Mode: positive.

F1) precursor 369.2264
107.087	182
145.102	154
159.118	311	C12H15+
160.121	154
171.114	127
175.146	191
201.128	151	C14H17O+
202.110	220
205.120	126
213.164	303
229.195	147	C17H25+
239.179	207	C18H23+
257.189	999	C18H25O+
258.194	135
267.173	161	C19H23O+
275.201	560	C18H27O2+ (C2H6O4 lost)
276.209	187	C18H28O2+•
367.210	268
Likely formula C20H32O6 ([M+H]+, ion C20H33O6+). Estimated probability 0.74. Eluted at 199 s.

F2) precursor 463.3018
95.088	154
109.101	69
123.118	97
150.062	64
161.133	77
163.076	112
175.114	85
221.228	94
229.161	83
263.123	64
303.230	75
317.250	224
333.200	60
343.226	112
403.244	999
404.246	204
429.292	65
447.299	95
Small ions: 161.133 C12H17+, 109.101 C8H13+. No formula scored well. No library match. Eluted at 449 s.

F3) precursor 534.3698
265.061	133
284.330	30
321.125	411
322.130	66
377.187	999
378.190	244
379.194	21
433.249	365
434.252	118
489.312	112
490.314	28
Losses from the precursor: C2H7N to 489.312. Tentative formulas, best first: C31H53NO4P+ (64% of fragment height). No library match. Eluted at 512 s.

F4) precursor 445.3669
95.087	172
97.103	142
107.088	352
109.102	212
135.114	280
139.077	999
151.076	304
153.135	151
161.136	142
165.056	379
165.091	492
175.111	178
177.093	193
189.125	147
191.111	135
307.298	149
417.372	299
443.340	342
The ion is C29H49O3+. Some main peaks are unassigned, so the spectrum may be mixed. Eluted at 528 s.

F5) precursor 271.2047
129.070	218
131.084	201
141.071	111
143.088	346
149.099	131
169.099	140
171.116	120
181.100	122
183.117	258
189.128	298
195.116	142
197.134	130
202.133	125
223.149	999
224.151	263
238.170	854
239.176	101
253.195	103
Losses from the precursor: H2O to 253.195. Small ions: 171.116 C13H15+, 141.071 C11H9+, 129.070 C10H9+. No formula scored well. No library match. Eluted at 308 s.

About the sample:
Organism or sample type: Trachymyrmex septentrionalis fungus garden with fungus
MS platform: maXis
Run details: strain: JKS1884; material: fungus garden; extract: dichloromethane-methanol 2:1; method: C18 reverse phase, ESI positive, maXis Q-TOF
Data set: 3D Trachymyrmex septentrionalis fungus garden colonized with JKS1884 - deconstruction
